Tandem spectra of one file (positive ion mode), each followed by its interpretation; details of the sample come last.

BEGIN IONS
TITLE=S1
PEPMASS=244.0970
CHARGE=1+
86.0602 190 C4H8NO+
86.0966 60
96.0445 713 C5H6NO+
103.0543 459 C8H7+
107.0492 284 C7H7O+
131.0493 595 C9H7O+
143.1068 170
149.0599 85 C9H9O2+ (C5H5NO lost)
198.1125 65
244.0971 999 C14H14NO3+ (precursor)
END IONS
Best ion formula, uncertain: C14H14NO3+. Estimated probability 0.86. Retention 1.9 min.
Candidates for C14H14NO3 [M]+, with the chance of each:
2-(3-hydroxypyridin-1-ium-1-yl)-3-phenylpropanoate, O=C(O)C(Cc1ccccc1)[n+]1cccc(O)c1: 0.30
none of these: 0.70

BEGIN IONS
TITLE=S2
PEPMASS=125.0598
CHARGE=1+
55.0184 151 C3H3O+ (C4H6O lost)
55.0548 138 C4H7+ (C3H2O2 lost)
67.0546 137 C5H7+ (C2H2O2 lost)
69.0703 576 C5H9+ (C2O2 lost)
79.0545 978 C6H7+ (CH2O2 lost)
81.0337 601 C5H5O+ (C2H4O lost)
84.9599 999
97.0649 197 C6H9O+ (CO lost)
102.9704 236
125.0599 127 C7H9O2+ (precursor)
END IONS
Ion formula C7H9O2+; adduct and structure open. Estimated probability 0.99. Retention 1.8 min.

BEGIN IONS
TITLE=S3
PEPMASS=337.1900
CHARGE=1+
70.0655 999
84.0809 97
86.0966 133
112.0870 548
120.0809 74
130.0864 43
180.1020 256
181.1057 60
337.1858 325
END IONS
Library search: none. No formula scored well. Low-mass fragments fit 120.0809 C8H10N+, 86.0966 C5H12N+, 84.0809 C5H10N+, 70.0655 C4H8N+. Possible markers: 70.0655 (proline immonium). Retention 1.9 min.

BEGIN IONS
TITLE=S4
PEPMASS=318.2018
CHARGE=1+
72.0811 238 C4H10N+
86.0966 319 C5H12N+
87.0554 142 C3H7N2O+
159.1130 999 C7H15N2O2+
173.1286 650 C8H17N2O2+
187.1078 236 C8H15N2O3+
194.0575 169
201.1232 136 C9H17N2O3+
209.0810 114
219.1137 128 C12H15N2O2+ (C2H13NO3 lost)
END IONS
Tentatively Ser-Val-Leu, CC(C)CC(NC(=O)C(NC(=O)C(N)CO)C(C)C)C(=O)O or a related isomer (C14H27N3O5, [M+H]+). Class: Carboxylic acids and derivatives. Estimated probability 0.51. Retention 1.8 min.
Candidates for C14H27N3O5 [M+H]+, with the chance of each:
Ser-Val-Ile, CCC(C)C(NC(=O)C(NC(=O)C(N)CO)C(C)C)C(=O)O: 0.20
Ser-Val-Leu, CC(C)CC(NC(=O)C(NC(=O)C(N)CO)C(C)C)C(=O)O: 0.15
Ser-Leu-Val, CC(C)CC(NC(=O)C(N)CO)C(=O)NC(C(=O)O)C(C)C: 0.07
none of these: 0.58

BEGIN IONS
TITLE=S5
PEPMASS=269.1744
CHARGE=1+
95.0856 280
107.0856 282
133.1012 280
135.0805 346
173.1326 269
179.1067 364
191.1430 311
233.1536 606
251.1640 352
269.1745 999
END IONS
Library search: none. No formula scored well. Precursor loses H2O to 251.1640, 2 H2O to 233.1536. Low-mass fragments fit 107.0856 C8H11+, 95.0856 C7H11+. Retention 1.9 min.

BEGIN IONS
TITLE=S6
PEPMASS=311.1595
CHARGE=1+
55.0548 32 C4H7+
83.0493 17 C5H7O+
101.0597 51 C5H9O2+
112.0393 13 C5H6NO2+
114.0662 44
193.0972 97 C10H13N2O2+
211.1079 134 C10H15N2O3+
211.1409 18
293.1493 42 C15H21N2O4+ (H2O lost)
311.1603 999 C15H23N2O5+ (precursor)
END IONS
Best ion formula, uncertain: C15H23N2O5+. Estimated probability 0.68. Retention 1.9 min.
Candidates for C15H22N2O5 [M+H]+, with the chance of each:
5-[[3-(4-carboxybutoxy)-2-pyridinyl]amino]pentanoic acid, O=C(O)CCCCNc1ncccc1OCCCCC(=O)O: 0.31
O=C(O)CCCCN(CCCCC(=O)O)c1ncccc1O (in silico): 0.03
none of these: 0.66

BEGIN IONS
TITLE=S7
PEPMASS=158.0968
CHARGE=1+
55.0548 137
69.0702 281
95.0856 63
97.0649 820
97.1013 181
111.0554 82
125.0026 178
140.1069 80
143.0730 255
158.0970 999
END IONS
Best ion formula, uncertain: C11H12N+. A better scan would help confirm this. Retention 1.9 min.

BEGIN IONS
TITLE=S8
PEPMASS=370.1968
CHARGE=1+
70.0662 81 C4H8N+
84.0810 125 C5H10N+
86.0966 58 C5H12N+
95.0605 80 C5H7N2+
110.0714 249 C5H8N3+
116.0706 70 C5H10NO2+
130.0863 42 C6H12NO2+
156.0769 46 C6H10N3O2+
324.1918 497 C16H26N3O4+ (CH2O2 lost)
370.1974 999 C17H28N3O6+ (precursor)
END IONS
Likely formula C17H27N3O6 ([M+H]+, ion C17H28N3O6+). Class: Carboxylic acids and derivatives. A better scan would help confirm this. Estimated probability 0.82. Retention 1.8 min.
Candidates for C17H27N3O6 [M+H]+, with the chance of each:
O=C(O)CCCCCCCCC(O)C(=O)NC(Cc1cnc[nH]1)C(=O)O (in silico): 0.07
O=C(O)CCCCCCCC(O)CC(=O)NC(Cc1cnc[nH]1)C(=O)O (in silico): 0.04
none of these: 0.89

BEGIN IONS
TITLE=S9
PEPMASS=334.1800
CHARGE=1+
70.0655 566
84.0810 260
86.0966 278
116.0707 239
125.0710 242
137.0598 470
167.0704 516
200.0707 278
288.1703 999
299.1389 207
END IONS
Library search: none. No formula scored well. Low-mass fragments fit 116.0707 C5H10NO2+, 86.0966 C5H12N+, 84.0810 C5H10N+, 70.0655 C4H8N+. Possible markers: 86.0966 (leucine or isoleucine immonium), 84.0810 (lysine or pipecolate immonium), 70.0655 (proline immonium). Retention 1.8 min.

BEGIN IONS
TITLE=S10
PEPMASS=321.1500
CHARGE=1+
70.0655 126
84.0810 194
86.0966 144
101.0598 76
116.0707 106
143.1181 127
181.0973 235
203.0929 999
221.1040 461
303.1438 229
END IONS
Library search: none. No formula scored well. Low-mass fragments fit 116.0707 C5H10NO2+, 86.0966 C5H12N+, 84.0810 C5H10N+, 70.0655 C4H8N+. Possible markers: 84.0810 (lysine or pipecolate immonium). Retention 1.8 min.

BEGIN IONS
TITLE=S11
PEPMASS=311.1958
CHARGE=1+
55.0548 210 C4H7+
83.0493 102 C5H7O+
101.0598 293 C5H9O2+
114.0663 236
179.1066 81 C11H15O2+
193.0972 511 C10H13N2O2+
211.1079 703 C10H15N2O3+
211.1414 104
293.1492 226
311.1963 999 C16H27N2O4+ (precursor)
END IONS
Best ion formula, uncertain: C16H27N2O4+. Another ion of the same compound would help confirm this. Estimated probability 0.84. Retention 1.9 min.

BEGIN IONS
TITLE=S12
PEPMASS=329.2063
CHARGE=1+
70.0655 481 C4H8N+
72.0811 61 C4H10N+
84.0810 73 C5H10N+
86.0966 89 C5H12N+
101.0598 150 C5H9O2+
116.0707 108 C5H10NO2+
120.0809 90 C8H10N+
170.1177 999 C9H16NO2+
229.1549 56 C11H21N2O3+
329.2072 832 C16H29N2O5+ (precursor)
END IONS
Likely formula C16H28N2O5 ([M+H]+, ion C16H29N2O5+). Class: Carboxylic acids and derivatives. Estimated probability 0.89. Retention 1.9 min.

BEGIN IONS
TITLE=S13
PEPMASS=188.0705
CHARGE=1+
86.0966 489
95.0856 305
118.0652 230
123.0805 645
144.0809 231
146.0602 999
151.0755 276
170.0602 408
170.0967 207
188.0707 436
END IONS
Ion formula C11H10NO2+; adduct and structure open. Possibly formed in the source. Retention 1.8 min.

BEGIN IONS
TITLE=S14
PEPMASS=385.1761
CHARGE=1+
84.0810 51 C5H10N+
101.0598 45 C5H9O2+
116.0708 31 C5H10NO2+
224.0946 35 C14H12N2O+•
225.1026 55 C14H13N2O+
285.1229 82 C16H17N2O3+
307.1436 53 C19H19N2O2+ (C2H6O3 lost)
324.1468 222 C19H20N2O3+•
325.1527 40
385.1760 999 C21H25N2O5+ (precursor)
END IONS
Best ion formula, uncertain: C21H25N2O5+. A better scan would help confirm this. Estimated probability 0.71. Retention 1.9 min.

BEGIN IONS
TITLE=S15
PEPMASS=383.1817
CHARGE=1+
84.0810 999 C5H10N+
130.0864 330 C6H12NO2+
147.1129 270
191.0703 100 C11H11O3+
209.0810 131 C11H13O4+
219.0655 43 C12H11O4+
320.1492 147 C17H22NO5+ (CH5NO2 lost)
383.1808 297 C18H27N2O7+ (precursor)
END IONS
Likely formula C18H26N2O7 ([M+H]+, ion C18H27N2O7+). Class: Carboxylic acids and derivatives. Estimated probability 0.72. Retention 1.9 min.

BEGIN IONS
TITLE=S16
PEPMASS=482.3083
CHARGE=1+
70.0655 164 C4H8N+
72.0811 415 C4H10N+
84.0810 108 C5H10N+
116.0707 253 C5H10NO2+
127.0866 88 C6H11N2O+
239.1504 404 C11H19N4O2+
251.1503 224 C12H19N4O2+
268.1766 225 C12H22N5O2+
385.2556 67 C17H33N6O4+ (C5H7NO lost)
482.3091 999 C22H40N7O5+ (precursor)
END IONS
Best ion formula, uncertain: C22H40N7O5+. Estimated probability 0.54. Retention 1.8 min.

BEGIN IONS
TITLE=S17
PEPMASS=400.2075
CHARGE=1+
70.0655 94 C4H8N+
72.0811 47 C4H10N+
84.0810 114 C5H10N+
86.0966 68 C5H12N+
95.0604 89 C5H7N2+
110.0714 339 C5H8N3+
116.0706 111 C5H10NO2+
156.0769 84 C6H10N3O2+
354.2027 472 C17H28N3O5+ (CH2O2 lost)
400.2076 999 C18H30N3O7+ (precursor)
END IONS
Likely formula C18H29N3O7 ([M+H]+, ion C18H30N3O7+). Estimated probability 0.77. Retention 1.8 min.
Candidates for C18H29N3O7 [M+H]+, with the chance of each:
O=C(CCCCCCCC(=O)OCC(O)CO)NC(Cc1cnc[nH]1)C(=O)O (in silico): 0.12
CCC(CO)(CO)COC(=O)CCCCC(=O)NC(Cc1cnc[nH]1)C(=O)O (in silico): 0.04
none of these: 0.84

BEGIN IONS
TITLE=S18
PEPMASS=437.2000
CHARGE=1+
70.0655 161 C4H8N+
72.0811 94 C4H10N+
84.0810 146 C5H10N+
86.0966 87 C5H12N+
116.0707 406 C5H10NO2+
130.0864 60 C6H12NO2+
195.0766 562 C9H11N2O3+
223.0717 999 C10H11N2O4+
294.1446 152 C14H20N3O4+
322.1399 170 C15H20N3O5+
END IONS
Best ion formula, uncertain: C20H29N4O7+. Estimated probability 0.58. Retention 1.8 min.

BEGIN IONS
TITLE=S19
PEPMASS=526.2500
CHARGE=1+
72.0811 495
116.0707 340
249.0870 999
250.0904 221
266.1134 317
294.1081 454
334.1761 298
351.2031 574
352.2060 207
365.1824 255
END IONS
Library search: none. No formula scored well. Low-mass fragments fit 116.0707 C5H10NO2+, 72.0811 C4H10N+. Retention 1.9 min.

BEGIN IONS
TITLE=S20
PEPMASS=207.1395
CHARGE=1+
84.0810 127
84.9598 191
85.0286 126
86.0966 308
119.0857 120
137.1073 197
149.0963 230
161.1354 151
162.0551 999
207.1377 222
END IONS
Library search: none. No formula scored well. Precursor loses CH2O2 to 161.1354. Low-mass fragments fit 119.0857 C9H11+, 85.0286 C4H5O2+. Retention 1.9 min.

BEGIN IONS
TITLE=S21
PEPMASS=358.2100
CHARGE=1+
70.0655 729 C4H8N+
72.0811 530 C4H10N+
84.0810 908 C5H10N+
86.0966 896 C5H12N+
89.0598 499 C4H9O2+
103.0390 848 C4H7O3+
116.0707 999 C5H10NO2+
129.1022 302 C6H13N2O+
133.0860 396
156.0811 436 C11H10N+
END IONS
Best ion formula, uncertain: C15H28N5O5+. The call may need more than this one scan. Estimated probability 0.61. Retention 1.9 min.

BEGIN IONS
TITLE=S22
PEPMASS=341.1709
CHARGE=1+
70.0655 55 C4H8N+
84.0809 31 C5H10N+
101.0598 51 C5H9O2+
126.0550 29 C6H8NO2+
164.0707 34 C9H10NO2+
187.0868 28 C11H11N2O+
205.0974 154 C11H13N2O2+
241.1184 104 C11H17N2O4+
323.1600 29 C16H23N2O5+ (H2O lost)
341.1711 999 C16H25N2O6+ (precursor)
END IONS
Likely formula C16H24N2O6 ([M+H]+, ion C16H25N2O6+). Estimated probability 0.70. Retention 1.9 min.
Candidates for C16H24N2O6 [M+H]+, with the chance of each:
Miridesap, O=C(O)C1CCCN1C(=O)CCCCC(=O)N1CCCC1C(=O)O: 0.11
none of these: 0.89

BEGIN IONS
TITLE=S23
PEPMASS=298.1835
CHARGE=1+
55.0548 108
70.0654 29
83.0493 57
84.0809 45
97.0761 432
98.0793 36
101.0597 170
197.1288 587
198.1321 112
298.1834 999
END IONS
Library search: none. No formula scored well. Low-mass fragments fit 97.0761 C5H9N2+, 84.0809 C5H10N+, 70.0654 C4H8N+, 55.0548 C4H7+. Retention 1.8 min.

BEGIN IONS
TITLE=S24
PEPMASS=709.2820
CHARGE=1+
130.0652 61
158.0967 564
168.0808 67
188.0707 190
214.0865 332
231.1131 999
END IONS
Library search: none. No formula scored well. Low-mass fragments fit 158.0967 C11H12N+, 130.0652 C9H8N+. Retention 1.8 min.

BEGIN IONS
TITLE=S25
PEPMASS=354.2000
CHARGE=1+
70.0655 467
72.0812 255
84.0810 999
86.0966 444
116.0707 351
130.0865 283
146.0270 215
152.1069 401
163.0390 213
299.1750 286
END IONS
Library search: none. Candidate ion formulas, none certain: C17H28N3O5+, score 0.62. If right, neutral C17H27N3O5, [M+H]+. If C17H28N3O5+: fragments: 163.0390 C9H7O3+, 152.1069 C9H14NO+, 130.0865 C6H12NO2+, 116.0707 C5H10NO2+, 86.0966 C5H12N+, 84.0810 C5H10N+, 72.0812 C4H10N+, 70.0655 C4H8N+. Retention 1.8 min.

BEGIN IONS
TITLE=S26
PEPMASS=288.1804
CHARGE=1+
72.0811 290 C4H10N+
84.0810 204 C5H10N+
86.0966 526 C5H12N+
101.0598 163 C5H9O2+
112.0758 454 C6H10NO+
129.1023 566
140.0707 291 C7H10NO2+
143.1180 581
206.1541 190 C13H20NO+ (CH6O4 lost)
288.1802 999 C14H26NO5+ (precursor)
END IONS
Likely formula C14H25NO5 ([M+H]+, ion C14H26NO5+). A better scan would help confirm this. Estimated probability 0.72. Retention 1.8 min.

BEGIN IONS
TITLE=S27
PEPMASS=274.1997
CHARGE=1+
70.0655 361 C4H8N+
72.0811 335 C4H10N+
84.0810 999 C5H10N+
86.0966 926 C5H12N+
116.0707 251 C5H10NO2+
130.0864 339 C6H12NO2+
143.1180 326
175.1443 404
183.1130 197
274.1985 167 C14H28NO4+ (precursor)
END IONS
Best ion formula, uncertain: C14H28NO4+. A better scan would help confirm this. Estimated probability 0.66. Retention 1.9 min.

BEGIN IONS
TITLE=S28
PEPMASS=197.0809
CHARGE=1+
73.0287 294 C3H5O2+
86.0966 58
125.0598 293 C7H9O2+ (C3H4O2 lost)
136.1122 154
151.0392 999 C8H7O3+ (C2H6O lost)
151.0750 56 C9H11O2+ (CH2O2 lost)
153.1387 43
154.1045 62
179.0704 343 C10H11O3+ (H2O lost)
197.0807 121 C10H13O4+ (precursor)
END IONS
Tentatively beta-Hydroxypropiovanillone, COc1cc(C(=O)CCO)ccc1O (C10H12O4, [M+H]+). Class: Organooxygen compounds. Estimated probability 0.56. Retention 1.8 min.
Candidates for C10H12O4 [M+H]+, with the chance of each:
beta-Hydroxypropiovanillone, COc1cc(C(=O)CCO)ccc1O: 0.56
3-hydroxy-1-(3-hydroxy-4-methoxyphenyl)propan-1-one, COc1ccc(C(=O)CCO)cc1O: 0.03
none of these: 0.41

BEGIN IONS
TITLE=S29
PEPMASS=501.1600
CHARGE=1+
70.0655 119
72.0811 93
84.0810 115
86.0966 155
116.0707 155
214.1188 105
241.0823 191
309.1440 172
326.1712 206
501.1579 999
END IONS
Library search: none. No formula scored well. Low-mass fragments fit 116.0707 C5H10NO2+, 86.0966 C5H12N+, 84.0810 C5H10N+, 72.0811 C4H10N+, 70.0655 C4H8N+. Possible markers: 86.0966 (leucine or isoleucine immonium), 84.0810 (lysine or pipecolate immonium), 70.0655 (proline immonium). Retention 1.8 min.

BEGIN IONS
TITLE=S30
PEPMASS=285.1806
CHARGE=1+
55.0548 37 C4H7+
84.0809 26 C5H10N+
101.0598 172 C5H9O2+
108.0808 59 C7H10N+
122.0964 19 C8H12N+
150.0916 31 C9H12NO+
168.1020 104 C9H14NO2+
183.1018 20 C10H15O3+
186.0914 84 C12H12NO+ (C2H13NO3 lost)
285.1807 999 C14H25N2O4+ (precursor)
END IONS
Best ion formula, uncertain: C14H25N2O4+. Estimated probability 0.58. Retention 1.9 min.
Candidates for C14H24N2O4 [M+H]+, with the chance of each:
O=C(O)CCCCN=CCCC=NCCCCC(=O)O (in silico): 0.13
none of these: 0.87

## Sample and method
Acquired on: Q Exactive
Method: C18 positive ESI, Q Exactive
Run type: blank
Dataset: Amerindians UrbanizationGradient
